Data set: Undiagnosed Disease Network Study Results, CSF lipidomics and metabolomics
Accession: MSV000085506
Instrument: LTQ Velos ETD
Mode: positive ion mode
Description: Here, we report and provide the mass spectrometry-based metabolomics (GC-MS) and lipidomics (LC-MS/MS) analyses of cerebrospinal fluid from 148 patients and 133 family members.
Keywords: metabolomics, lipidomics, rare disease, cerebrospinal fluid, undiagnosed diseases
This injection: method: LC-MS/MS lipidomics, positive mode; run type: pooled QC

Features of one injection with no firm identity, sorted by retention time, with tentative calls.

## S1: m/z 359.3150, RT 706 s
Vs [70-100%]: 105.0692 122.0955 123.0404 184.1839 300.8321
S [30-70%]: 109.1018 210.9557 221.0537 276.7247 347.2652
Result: Composition C21H43O4+; not identified further. A better scan would help confirm this.

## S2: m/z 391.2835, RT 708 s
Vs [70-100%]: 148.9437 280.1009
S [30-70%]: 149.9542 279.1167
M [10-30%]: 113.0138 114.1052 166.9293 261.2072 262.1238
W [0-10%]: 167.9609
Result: Best ion formula, uncertain: C24H39O4+. A better scan would help confirm this. Much of the strong signal is not assigned to this ion.

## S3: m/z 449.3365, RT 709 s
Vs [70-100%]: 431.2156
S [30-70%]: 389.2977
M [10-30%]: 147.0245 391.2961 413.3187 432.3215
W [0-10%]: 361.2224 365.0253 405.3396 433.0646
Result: Composition C26H45N2O4+; not identified further. A better scan would help confirm this.

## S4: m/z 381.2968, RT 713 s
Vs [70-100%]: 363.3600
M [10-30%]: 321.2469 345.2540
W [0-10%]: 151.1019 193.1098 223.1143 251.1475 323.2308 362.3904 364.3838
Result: Best ion formula, uncertain: C21H42NaO4+. Another ion of the same compound would help confirm this. Much of the strong signal is not assigned to this ion.

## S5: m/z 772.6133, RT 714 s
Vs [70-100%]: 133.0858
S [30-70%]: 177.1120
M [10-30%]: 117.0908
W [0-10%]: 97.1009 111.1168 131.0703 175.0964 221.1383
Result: [M+NH4]+ of C40H82O12; a weak lead is CCCCCCCCCCCCCCCCCCOCCOCCOCCOCCOCCOCCOCCOCCOCCOCCOCCO or something close to it.
Structure candidates for C40H82O12 [M+NH4]+, most likely first: CCCCCCCCCCCCCCCCCCOCCOCCOCCOCCOCCOCCOCCOCCOCCOCCOCCO 0.60; something else 0.40
Fragment ions: 177.1120 C8H17O4+; 133.0858 C6H13O3+; 131.0703 C6H11O3+; 117.0908 C6H13O2+; 111.1168 C8H15+; 97.1009 C7H13+

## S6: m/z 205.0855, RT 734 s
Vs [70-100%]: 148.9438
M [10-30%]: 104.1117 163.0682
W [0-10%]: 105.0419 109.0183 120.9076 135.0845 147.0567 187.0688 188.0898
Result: Best ion formula, uncertain: C12H13O3+. A better scan would help confirm this. Much of the strong signal is not assigned to this ion.

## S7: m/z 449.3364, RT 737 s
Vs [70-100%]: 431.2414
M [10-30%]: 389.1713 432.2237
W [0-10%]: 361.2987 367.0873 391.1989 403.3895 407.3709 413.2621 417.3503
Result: Best ion formula, uncertain: C26H45N2O4+. A better scan would help confirm this. Much of the strong signal is not assigned to this ion.

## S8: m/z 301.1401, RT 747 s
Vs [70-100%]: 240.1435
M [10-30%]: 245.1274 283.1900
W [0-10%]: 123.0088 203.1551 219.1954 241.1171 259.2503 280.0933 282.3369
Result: Best ion formula, uncertain: C16H22NaO4+. A better scan would help confirm this.

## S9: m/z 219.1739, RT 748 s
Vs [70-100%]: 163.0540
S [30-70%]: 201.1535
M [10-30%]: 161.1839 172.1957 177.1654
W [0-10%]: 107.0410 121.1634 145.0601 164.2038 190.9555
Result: Best ion formula, uncertain: C15H23O+. A better scan would help confirm this. Much of the strong signal is not assigned to this ion.

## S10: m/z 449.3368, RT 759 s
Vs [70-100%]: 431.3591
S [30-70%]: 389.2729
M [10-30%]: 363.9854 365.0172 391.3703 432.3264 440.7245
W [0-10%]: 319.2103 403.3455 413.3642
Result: Best ion formula, uncertain: C26H45N2O4+. A better scan would help confirm this. Much of the strong signal is not assigned to this ion.

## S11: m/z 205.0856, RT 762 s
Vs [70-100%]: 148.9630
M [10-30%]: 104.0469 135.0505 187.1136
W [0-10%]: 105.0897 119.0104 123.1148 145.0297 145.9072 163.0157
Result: Best ion formula, uncertain: C12H13O3+. A better scan would help confirm this. Much of the strong signal is not assigned to this ion.

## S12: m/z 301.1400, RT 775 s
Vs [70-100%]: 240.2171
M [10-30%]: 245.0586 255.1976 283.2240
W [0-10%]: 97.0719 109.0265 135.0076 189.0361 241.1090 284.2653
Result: Composition C16H22NaO4+; not identified further. A better scan would help confirm this.

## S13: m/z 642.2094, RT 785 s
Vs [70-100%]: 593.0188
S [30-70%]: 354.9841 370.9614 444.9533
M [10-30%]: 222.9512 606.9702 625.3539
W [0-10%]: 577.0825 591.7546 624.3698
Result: Likely siloxane background ion. A better scan would help confirm this.

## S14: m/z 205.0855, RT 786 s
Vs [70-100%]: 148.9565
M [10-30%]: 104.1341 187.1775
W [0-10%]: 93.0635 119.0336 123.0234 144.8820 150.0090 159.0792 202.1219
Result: Best ion formula, uncertain: C12H13O3+. A better scan would help confirm this. Much of the strong signal is not assigned to this ion.

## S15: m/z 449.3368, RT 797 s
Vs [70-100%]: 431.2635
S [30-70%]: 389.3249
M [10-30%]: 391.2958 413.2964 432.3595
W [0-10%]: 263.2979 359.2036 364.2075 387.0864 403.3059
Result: Best ion formula, uncertain: C26H45N2O4+. A better scan would help confirm this. Much of the strong signal is not assigned to this ion.

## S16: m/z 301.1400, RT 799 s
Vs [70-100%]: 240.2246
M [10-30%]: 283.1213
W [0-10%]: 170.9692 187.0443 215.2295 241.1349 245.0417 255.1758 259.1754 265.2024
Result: Composition C16H22NaO4+; not identified further. Another ion of the same compound would help confirm this.

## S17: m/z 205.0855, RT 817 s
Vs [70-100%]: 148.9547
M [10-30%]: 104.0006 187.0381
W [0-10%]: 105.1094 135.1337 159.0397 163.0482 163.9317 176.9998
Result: Best ion formula, uncertain: C12H13O3+. A better scan would help confirm this. Much of the strong signal is not assigned to this ion.

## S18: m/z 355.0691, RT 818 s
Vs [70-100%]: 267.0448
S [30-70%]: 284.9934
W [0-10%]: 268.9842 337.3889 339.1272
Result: Likely siloxane background ion. A better scan would help confirm this.

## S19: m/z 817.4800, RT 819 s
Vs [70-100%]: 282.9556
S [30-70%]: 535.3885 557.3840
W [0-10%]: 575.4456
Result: Composition C40H75NaO13P+; not identified further. A better scan would help confirm this.

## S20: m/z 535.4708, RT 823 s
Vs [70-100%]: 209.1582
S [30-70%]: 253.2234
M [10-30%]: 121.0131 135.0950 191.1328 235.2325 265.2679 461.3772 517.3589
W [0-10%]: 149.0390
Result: Composition C34H63O4+; not identified further. A better scan would help confirm this. Much of the strong signal is not assigned to this ion.

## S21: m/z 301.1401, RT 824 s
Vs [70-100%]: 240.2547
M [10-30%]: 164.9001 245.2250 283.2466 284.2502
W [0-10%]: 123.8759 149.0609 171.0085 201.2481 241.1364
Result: Composition C16H22NaO4+; not identified further. Another ion of the same compound would help confirm this.

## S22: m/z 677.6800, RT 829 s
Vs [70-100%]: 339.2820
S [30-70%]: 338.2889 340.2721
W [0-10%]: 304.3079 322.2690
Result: Best ion formula, uncertain: C44H87N2O2+. The selected precursor is its M+2 isotope peak.

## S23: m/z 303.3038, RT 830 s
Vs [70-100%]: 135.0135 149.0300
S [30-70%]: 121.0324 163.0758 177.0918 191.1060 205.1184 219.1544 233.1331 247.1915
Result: Composition C22H39+; not identified further. A better scan would help confirm this. Much of the strong signal is not assigned to this ion.

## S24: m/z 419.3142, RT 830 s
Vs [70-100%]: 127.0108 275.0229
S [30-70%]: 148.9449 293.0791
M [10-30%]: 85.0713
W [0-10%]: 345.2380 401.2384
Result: Composition C26H43O4+; not identified further. A better scan would help confirm this. Much of the strong signal is not assigned to this ion.

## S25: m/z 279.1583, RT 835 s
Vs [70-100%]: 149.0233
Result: Ion C16H23O4+, likely [M+H]+ of C16H22O4; structure open.
Structure candidates for C16H22O4 [M+H]+, most likely first: Dibutyl phthalate, CCCCOC(=O)c1ccccc1C(=O)OCCCC 0.27; Diisobutyl phthalate, CC(C)COC(=O)c1ccccc1C(=O)OCC(C)C 0.08; Octyl hydrogen phthalate, CCCCCCCCOC(=O)c1ccccc1C(=O)O 0.07; something else 0.58
Fragment ions: 149.0233 C8H5O3+ (C8H18O lost)

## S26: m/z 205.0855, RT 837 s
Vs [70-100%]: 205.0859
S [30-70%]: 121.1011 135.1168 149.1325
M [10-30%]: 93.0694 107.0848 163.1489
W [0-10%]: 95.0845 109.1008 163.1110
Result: Composition C12H13O3+; not identified further. A better scan would help confirm this.

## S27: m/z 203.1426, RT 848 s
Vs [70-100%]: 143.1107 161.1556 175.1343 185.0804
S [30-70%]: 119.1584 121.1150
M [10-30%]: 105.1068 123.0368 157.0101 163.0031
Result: Best ion formula, uncertain: C14H19O+. A better scan would help confirm this. Much of the strong signal is not assigned to this ion.

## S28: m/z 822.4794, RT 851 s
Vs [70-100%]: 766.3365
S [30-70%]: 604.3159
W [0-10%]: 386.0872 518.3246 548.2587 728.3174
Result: Best ion formula, uncertain: C48H69KN3O6+. Another ion of the same compound would help confirm this. Much of the strong signal is not assigned to this ion.

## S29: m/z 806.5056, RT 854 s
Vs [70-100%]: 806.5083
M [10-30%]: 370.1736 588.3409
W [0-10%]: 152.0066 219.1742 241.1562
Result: [M+Na]+ of C48H69N3O6; a weak lead is CC(C)Cc1cc(Cn2c(=O)n(Cc3cc(CC(C)C)c(O)c(C(C)(C)C)c3)c(=O)n(Cc3cc(CC(C)C)c(O)c(C(C)(C)C)c3)c2=O)cc(C(C)(C)C)c1O or something close to it.
Structure candidates for C48H69N3O6 [M+Na]+, most likely first: Irganox 3114, CC(C)(C)c1cc(Cn2c(=O)n(Cc3cc(C(C)(C)C)c(O)c(C(C)(C)C)c3)c(=O)n(Cc3cc(C(C)(C)C)c(O)c(C(C)(C)C)c3)c2=O)cc(C(C)(C)C)c1O 0.30; CC(C)Cc1cc(Cn2c(=O)n(Cc3cc(CC(C)C)c(O)c(C(C)(C)C)c3)c(=O)n(Cc3cc(CC(C)C)c(O)c(C(C)(C)C)c3)c2=O)cc(C(C)(C)C)c1O 0.03; something else 0.67
Fragment ions: 806.5083 C48H69N3NaO6+ precursor; 370.1736 C18H25N3NaO4+; 241.1562 C15H22NaO+; 219.1742 C15H23O+; 152.0066 C3H3N3NaO3+

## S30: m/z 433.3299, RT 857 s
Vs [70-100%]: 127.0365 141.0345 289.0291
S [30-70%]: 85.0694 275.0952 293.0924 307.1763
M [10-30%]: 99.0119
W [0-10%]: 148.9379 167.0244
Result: Best ion formula, uncertain: C27H45O4+. A better scan would help confirm this. Much of the strong signal is not assigned to this ion.

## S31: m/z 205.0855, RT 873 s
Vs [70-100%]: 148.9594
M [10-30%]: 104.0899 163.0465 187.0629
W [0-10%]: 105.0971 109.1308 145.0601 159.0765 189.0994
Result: Composition C12H13O3+; not identified further. A better scan would help confirm this. Much of the strong signal is not assigned to this ion.

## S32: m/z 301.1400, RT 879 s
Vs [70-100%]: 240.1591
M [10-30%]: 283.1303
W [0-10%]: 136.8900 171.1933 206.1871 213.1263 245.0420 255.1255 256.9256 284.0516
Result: Composition C16H22NaO4+; not identified further. Another ion of the same compound would help confirm this.

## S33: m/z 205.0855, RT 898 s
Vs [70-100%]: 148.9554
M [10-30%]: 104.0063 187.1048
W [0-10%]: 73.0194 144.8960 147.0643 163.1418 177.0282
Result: Best ion formula, uncertain: C12H13O3+. A better scan would help confirm this. Much of the strong signal is not assigned to this ion.

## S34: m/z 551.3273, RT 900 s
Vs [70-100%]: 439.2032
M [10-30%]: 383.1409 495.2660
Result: [M+H]+ of C34H47O4P; best candidate, uncertain: bis(2,4-ditert-butylphenyl) phenyl phosphate, CC(C)(C)c1ccc(OP(=O)(Oc2ccccc2)Oc2ccc(C(C)(C)C)cc2C(C)(C)C)c(C(C)(C)C)c1. Likely class: Organic phosphoric acids and derivatives.
Structure candidates for C34H47O4P [M+H]+, most likely first: bis(2,4-ditert-butylphenyl) phenyl phosphate, CC(C)(C)c1ccc(OP(=O)(Oc2ccccc2)Oc2ccc(C(C)(C)C)cc2C(C)(C)C)c(C(C)(C)C)c1 0.55; something else 0.45
Fragment ions: 495.2660 C30H40O4P+ (C4H8 lost); 439.2032 C26H32O4P+ (C8H16 lost); 383.1409 C22H24O4P+ (C12H24 lost)
